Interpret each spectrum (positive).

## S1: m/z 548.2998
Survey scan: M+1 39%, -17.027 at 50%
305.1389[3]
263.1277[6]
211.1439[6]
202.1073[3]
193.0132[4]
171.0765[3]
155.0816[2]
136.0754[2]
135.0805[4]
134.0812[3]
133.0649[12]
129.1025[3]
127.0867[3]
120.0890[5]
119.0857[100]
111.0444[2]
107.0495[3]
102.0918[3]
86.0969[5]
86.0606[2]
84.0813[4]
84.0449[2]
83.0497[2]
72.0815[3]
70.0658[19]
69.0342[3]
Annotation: Low-mass fragments fit 119.0857 C9H11+, 86.0969 C5H12N+, 70.0658 C4H8N+. Possible markers: 70.0658 (proline immonium). Eluted at 2.4 min. Energy setting: 35.

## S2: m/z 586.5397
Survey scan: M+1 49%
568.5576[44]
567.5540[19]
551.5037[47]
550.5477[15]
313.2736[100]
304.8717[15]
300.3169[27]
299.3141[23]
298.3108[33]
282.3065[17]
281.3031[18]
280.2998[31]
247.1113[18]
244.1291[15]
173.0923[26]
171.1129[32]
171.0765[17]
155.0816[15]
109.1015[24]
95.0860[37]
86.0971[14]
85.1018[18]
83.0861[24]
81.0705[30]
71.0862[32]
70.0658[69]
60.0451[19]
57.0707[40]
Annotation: Tentative composition C35H72NO5+. Confidence 0.86. Eluted at 2.4 min. Energy setting: 35.
Fragment ions: 551.5037 C35H67O4+; 313.2736 C19H37O3+; 298.3108 C19H40NO+; 280.2998 C19H38N+; 109.1015 C8H13+; 95.0860 C7H11+; 85.1018 C6H13+; 83.0861 C6H11+; 81.0705 C6H9+; 71.0862 C5H11+; 57.0707 C4H9+

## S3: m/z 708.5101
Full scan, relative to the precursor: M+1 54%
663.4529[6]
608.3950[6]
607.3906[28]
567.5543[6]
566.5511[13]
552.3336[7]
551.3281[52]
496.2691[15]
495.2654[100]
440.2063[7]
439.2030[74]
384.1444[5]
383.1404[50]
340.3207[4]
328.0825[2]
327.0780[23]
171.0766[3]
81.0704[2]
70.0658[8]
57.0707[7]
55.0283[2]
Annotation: Low-mass fragments fit 70.0658 C4H8N+, 57.0707 C4H9+. Tentative formulas, best first: C37H76NO7P2+, score 0.19. Eluted at 2.4 min. Energy setting: 35.

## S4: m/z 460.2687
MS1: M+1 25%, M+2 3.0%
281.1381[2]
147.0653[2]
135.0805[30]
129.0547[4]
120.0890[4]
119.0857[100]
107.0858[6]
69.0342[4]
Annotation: Tentative formulas, best first: C26H38NO6+, score 0.87. Assuming C26H38NO6+: fragments: 135.0805 C9H11O+, 119.0857 C9H11+, 107.0858 C8H11+. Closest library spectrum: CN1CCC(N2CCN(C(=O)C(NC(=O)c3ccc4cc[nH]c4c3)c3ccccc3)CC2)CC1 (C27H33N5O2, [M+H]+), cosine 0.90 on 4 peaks; too weak to name it. Eluted at 2.4 min. Energy setting: 35.

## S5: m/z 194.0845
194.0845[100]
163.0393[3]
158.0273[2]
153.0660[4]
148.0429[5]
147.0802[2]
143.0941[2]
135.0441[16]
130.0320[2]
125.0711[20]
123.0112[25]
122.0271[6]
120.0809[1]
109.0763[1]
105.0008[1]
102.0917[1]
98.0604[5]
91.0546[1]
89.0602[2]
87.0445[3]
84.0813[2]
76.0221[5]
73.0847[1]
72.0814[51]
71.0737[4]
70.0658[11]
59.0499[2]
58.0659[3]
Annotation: Likely formula C7H17NO4S ([M+H-H2O]+, ion C7H16NO3S+). This scan alone may not settle the call. Confidence 0.71. Eluted at 2.4 min. Energy setting: 35.
Fragment ions: 194.0845 C7H16NO3S+ (precursor); 148.0429 C5H10NO2S+; 123.0112 C3H7O3S+; 122.0271 C3H8NO2S+; 98.0604 C5H8NO+; 87.0445 C4H7O2+; 84.0813 C5H10N+; 76.0221 C2H6NS+; 72.0814 C4H10N+; 70.0658 C4H8N+; 58.0659 C3H8N+
Possible structures for C7H17NO4S [M+H-H2O]+ (probability): 3-[2-hydroxypropyl(methyl)amino]propane-1-sulfonic acid, CC(O)CN(C)CCCS(=O)(=O)O, p=32%; other, p=68%

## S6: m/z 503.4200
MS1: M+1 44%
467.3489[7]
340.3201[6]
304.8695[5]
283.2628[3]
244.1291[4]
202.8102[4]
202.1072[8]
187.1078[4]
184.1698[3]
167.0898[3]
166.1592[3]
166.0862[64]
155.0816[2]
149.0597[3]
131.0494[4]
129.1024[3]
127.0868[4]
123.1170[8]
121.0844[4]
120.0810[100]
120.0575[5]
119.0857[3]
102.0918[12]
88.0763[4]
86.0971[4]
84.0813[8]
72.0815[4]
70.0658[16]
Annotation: Likely formula C31H51NO3 ([M+NH4]+, ion C31H55N2O3+). Confidence 0.71. Eluted at 2.5 min. Energy setting: 35.
Fragment ions: 187.1078 C8H15N2O3+; 166.0862 C9H12NO2+; 131.0494 C9H7O+; 127.0868 C6H11N2O+; 123.1170 C9H15+; 120.0810 C8H10N+; 102.0918 C5H12NO+; 88.0763 C4H10NO+; 84.0813 C5H10N+; 72.0815 C4H10N+; 70.0658 C4H8N+

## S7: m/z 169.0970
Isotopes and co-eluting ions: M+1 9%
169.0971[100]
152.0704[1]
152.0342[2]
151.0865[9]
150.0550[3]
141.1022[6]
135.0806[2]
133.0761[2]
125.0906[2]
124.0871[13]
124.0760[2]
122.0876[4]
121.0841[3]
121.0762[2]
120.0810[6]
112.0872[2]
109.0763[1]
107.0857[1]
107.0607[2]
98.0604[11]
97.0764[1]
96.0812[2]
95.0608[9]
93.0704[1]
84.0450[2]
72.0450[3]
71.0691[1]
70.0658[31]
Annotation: Tentatively Cyclo(-Ala-Pro), CC1N=C(O)C2CCCN2C1=O (C8H12N2O2, [M+H]+). Confidence 0.63. Eluted at 2.5 min. Energy setting: 35.
Fragment ions: 169.0971 C8H13N2O2+ (precursor); 152.0704 C8H10NO2+; 151.0865 C8H11N2O+; 141.1022 C7H13N2O+; 133.0761 C8H9N2+; 124.0760 C7H10NO+; 121.0762 C7H9N2+; 109.0763 C6H9N2+; 107.0607 C6H7N2+; 98.0604 C5H8NO+; 97.0764 C5H9N2+; 96.0812 C6H10N+; 95.0608 C5H7N2+; 84.0450 C4H6NO+; 72.0450 C3H6NO+; 70.0658 C4H8N+
Possible structures for C8H12N2O2 [M+H]+ (probability): Cyclo(-Ala-Pro), CC1N=C(O)C2CCCN2C1=O, p=63%; N-prop-2-enoylpyrrolidine-2-carboxamide, C=CC(=O)NC(=O)C1CCCN1, p=4%; other, p=33%

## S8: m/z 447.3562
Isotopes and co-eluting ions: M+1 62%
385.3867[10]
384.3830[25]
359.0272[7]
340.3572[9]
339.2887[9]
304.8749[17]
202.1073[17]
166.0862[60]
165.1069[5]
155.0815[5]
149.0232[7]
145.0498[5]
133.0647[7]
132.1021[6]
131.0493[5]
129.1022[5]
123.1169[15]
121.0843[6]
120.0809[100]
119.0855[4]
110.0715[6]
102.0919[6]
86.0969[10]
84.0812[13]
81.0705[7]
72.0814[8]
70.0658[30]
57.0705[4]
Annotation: Probably FA 18:1 amide of phenylalanine, C27H43NO3, as [M+NH4]+. Confidence 0.82. Eluted at 2.5 min. Energy setting: 35.
Fragment ions: 166.0862 C9H12NO2+; 155.0815 C7H11N2O2+; 149.0232 C8H5O3+; 133.0647 C9H9O+; 132.1021 C6H14NO2+; 131.0493 C9H7O+; 129.1022 C6H13N2O+; 123.1169 C9H15+; 120.0809 C8H10N+; 119.0855 C9H11+; 102.0919 C5H12NO+; 86.0969 C5H12N+; 84.0812 C5H10N+; 81.0705 C6H9+; 72.0814 C4H10N+; 70.0658 C4H8N+; 57.0705 C4H9+

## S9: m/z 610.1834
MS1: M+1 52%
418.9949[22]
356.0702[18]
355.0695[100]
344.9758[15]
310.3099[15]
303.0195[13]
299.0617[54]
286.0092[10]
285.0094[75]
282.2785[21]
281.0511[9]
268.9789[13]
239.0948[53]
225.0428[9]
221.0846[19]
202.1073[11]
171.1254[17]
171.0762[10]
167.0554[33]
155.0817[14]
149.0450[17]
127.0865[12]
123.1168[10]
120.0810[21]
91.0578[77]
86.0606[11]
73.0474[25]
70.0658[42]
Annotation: Likely siloxane background ion. Confidence 0.95. Eluted at 2.5 min. Energy setting: 35.

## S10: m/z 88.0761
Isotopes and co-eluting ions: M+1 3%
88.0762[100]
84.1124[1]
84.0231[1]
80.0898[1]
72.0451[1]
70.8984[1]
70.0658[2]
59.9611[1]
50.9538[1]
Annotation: Losses from the precursor: H2O to 70.0658. Low-mass fragments fit 72.0451 C3H6NO+, 70.0658 C4H8N+. Possible markers: 70.0658 (proline immonium). Eluted at 2.5 min. Energy setting: 35.

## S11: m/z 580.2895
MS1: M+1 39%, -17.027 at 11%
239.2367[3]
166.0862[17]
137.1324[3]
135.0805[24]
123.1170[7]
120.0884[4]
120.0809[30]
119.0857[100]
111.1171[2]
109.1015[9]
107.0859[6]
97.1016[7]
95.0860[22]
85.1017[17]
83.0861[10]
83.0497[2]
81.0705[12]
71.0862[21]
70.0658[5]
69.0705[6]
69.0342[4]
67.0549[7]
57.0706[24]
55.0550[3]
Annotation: Tentative formulas, best first: C33H42NO8+, score 0.75. Assuming C33H42NO8+: fragment formulas: 166.0862 C9H12NO2+, 135.0805 C9H11O+, 123.1170 C9H15+, 120.0809 C8H10N+, 119.0857 C9H11+, 109.1015 C8H13+, 107.0859 C8H11+, 97.1016 C7H13+, 95.0860 C7H11+, 85.1017 C6H13+, 83.0861 C6H11+, 81.0705 C6H9+, 71.0862 C5H11+, 70.0658 C4H8N+, 69.0705 C5H9+, 67.0549 C5H7+, 57.0706 C4H9+. Eluted at 2.5 min. Energy setting: 35.

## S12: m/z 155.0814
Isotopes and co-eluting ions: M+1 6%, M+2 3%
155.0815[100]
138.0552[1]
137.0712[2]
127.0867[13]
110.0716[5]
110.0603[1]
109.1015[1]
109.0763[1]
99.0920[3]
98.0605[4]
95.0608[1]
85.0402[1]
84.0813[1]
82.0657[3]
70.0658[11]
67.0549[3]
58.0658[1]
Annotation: Likely Cyclo-prolylglycine, O=C1NCC(=O)N2CCCC12 or a close isomer (C7H10N2O2, [M+H]+). Confidence 0.85. Eluted at 2.5 min. Energy setting: 35.
Fragment ions: 155.0815 C7H11N2O2+ (precursor); 138.0552 C7H8NO2+; 137.0712 C7H9N2O+; 127.0867 C6H11N2O+; 110.0603 C6H8NO+; 109.0763 C6H9N2+; 99.0920 C5H11N2+; 98.0605 C5H8NO+; 95.0608 C5H7N2+; 85.0402 C3H5N2O+; 84.0813 C5H10N+; 82.0657 C5H8N+; 70.0658 C4H8N+; 67.0549 C5H7+; 58.0658 C3H8N+
Possible structures for C7H10N2O2 [M+H]+ (probability): Cyclo-prolylglycine, O=C1NCC(=O)N2CCCC12, p=85%; other, p=15%

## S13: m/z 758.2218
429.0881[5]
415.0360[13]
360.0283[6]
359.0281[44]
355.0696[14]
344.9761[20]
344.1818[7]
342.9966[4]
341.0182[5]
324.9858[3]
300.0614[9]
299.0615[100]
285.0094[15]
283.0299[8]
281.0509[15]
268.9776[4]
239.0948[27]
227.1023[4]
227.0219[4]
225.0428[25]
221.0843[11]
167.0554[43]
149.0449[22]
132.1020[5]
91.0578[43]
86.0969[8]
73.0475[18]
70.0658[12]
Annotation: Low-mass fragments fit 149.0449 C5H9O5+, 86.0969 C5H12N+, 70.0658 C4H8N+. Eluted at 2.5 min. Energy setting: 35.

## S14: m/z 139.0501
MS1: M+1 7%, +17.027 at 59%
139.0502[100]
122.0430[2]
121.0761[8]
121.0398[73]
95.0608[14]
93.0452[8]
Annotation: Likely Urocanic acid, O=C(O)C=Cc1cnc[nH]1 or a close isomer (C6H6N2O2, [M+H]+). Likely class: Azoles. Confidence 0.75. Eluted at 2.5 min. Energy setting: 35.
Fragment ions: 139.0502 C6H7N2O2+ (precursor); 121.0398 C6H5N2O+; 95.0608 C5H7N2+; 93.0452 C5H5N2+
Possible structures for C6H6N2O2 [M+H]+ (probability): Urocanic acid, O=C(O)C=Cc1cnc[nH]1, p=40%; other, p=60%

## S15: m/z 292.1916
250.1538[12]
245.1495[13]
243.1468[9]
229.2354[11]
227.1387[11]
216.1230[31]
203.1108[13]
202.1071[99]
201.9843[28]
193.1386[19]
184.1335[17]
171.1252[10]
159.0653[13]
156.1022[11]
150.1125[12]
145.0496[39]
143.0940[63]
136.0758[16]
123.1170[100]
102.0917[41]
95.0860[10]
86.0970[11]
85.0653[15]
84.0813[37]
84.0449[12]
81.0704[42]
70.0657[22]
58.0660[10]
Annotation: Low-mass fragments fit 156.1022 C8H14NO2+, 136.0758 C8H10NO+, 123.1170 C9H15+, 102.0917 C5H12NO+, 95.0860 C7H11+, 86.0970 C5H12N+, 85.0653 C5H9O+, 84.0813 C5H10N+, 84.0449 C4H6NO+, 81.0704 C6H9+, 70.0657 C4H8N+. Possible markers: 136.0758 (tyrosine immonium), 84.0813 (lysine or pipecolate immonium), 70.0657 (proline immonium). Eluted at 2.5 min. Energy setting: 35.

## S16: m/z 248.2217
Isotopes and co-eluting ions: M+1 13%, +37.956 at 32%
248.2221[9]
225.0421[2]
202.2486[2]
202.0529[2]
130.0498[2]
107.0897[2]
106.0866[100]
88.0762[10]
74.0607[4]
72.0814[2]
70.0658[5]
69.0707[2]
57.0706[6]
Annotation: Likely formula C13H29NO3 ([M+H]+, ion C13H30NO3+). Confidence 0.80. Eluted at 2.5 min. Energy setting: 35.
Fragment ions: 248.2221 C13H30NO3+ (precursor); 106.0866 C4H12NO2+; 88.0762 C4H10NO+; 70.0658 C4H8N+; 57.0706 C4H9+

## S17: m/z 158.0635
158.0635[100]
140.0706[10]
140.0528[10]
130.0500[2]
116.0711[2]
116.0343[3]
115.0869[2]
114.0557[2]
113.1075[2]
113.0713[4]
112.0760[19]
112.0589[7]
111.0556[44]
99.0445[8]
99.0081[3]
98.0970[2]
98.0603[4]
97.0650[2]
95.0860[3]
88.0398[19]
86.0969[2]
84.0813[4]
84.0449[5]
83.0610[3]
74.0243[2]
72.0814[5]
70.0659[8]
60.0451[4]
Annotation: Likely formula C7H11NOS ([M+H]+, ion C7H12NOS+). The spectrum may be mixed. Eluted at 2.6 min. Energy setting: 35.

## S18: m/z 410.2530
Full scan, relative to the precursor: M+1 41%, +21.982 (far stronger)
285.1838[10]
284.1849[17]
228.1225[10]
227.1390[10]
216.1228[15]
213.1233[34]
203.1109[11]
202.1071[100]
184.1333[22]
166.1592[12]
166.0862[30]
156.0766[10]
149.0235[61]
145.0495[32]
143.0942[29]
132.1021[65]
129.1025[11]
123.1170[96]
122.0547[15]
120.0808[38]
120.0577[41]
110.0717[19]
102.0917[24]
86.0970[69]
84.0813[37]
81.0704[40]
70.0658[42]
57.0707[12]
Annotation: Tentative composition C22H36NO6+. Confidence 0.63. Eluted at 2.6 min. Energy setting: 35.
Fragment ions: 216.1228 C10H18NO4+; 202.1071 C9H16NO4+; 184.1333 C10H18NO2+; 166.1592 C11H20N+; 166.0862 C9H12NO2+; 149.0235 C8H5O3+; 145.0495 C6H9O4+; 132.1021 C6H14NO2+; 123.1170 C9H15+; 120.0808 C8H10N+; 120.0577 C8H8O+•; 102.0917 C5H12NO+; 86.0970 C5H12N+; 84.0813 C5H10N+; 81.0704 C6H9+; 70.0658 C4H8N+; 57.0707 C4H9+

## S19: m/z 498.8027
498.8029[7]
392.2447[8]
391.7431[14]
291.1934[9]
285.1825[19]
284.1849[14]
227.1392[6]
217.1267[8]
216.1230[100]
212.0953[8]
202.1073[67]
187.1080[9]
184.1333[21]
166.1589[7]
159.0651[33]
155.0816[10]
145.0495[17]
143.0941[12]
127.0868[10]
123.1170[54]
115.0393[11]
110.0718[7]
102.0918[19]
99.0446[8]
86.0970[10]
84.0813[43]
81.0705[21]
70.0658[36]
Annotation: Low-mass fragments fit 166.1589 C11H20N+, 155.0816 C7H11N2O2+, 127.0868 C6H11N2O+, 123.1170 C9H15+, 115.0393 C5H7O3+, 110.0718 C5H8N3+, 102.0918 C5H12NO+, 99.0446 C5H7O2+, 86.0970 C5H12N+, 84.0813 C5H10N+, 81.0705 C6H9+, 70.0658 C4H8N+. Possible markers: 84.0813 (lysine or pipecolate immonium), 70.0658 (proline immonium). Eluted at 2.6 min. Energy setting: 35.

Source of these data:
Source: Bacteroides fragilis
MS platform: Thermo Q-Exactive HF
Preparation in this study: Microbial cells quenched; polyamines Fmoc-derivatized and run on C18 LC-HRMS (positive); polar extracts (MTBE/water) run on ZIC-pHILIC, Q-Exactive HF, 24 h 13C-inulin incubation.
Run details: material: microbial cells; strain: ATCC 25285; treatment: 13C-labelled inulin tracer; time: 24 h; method: HILIC-HRMS
Study: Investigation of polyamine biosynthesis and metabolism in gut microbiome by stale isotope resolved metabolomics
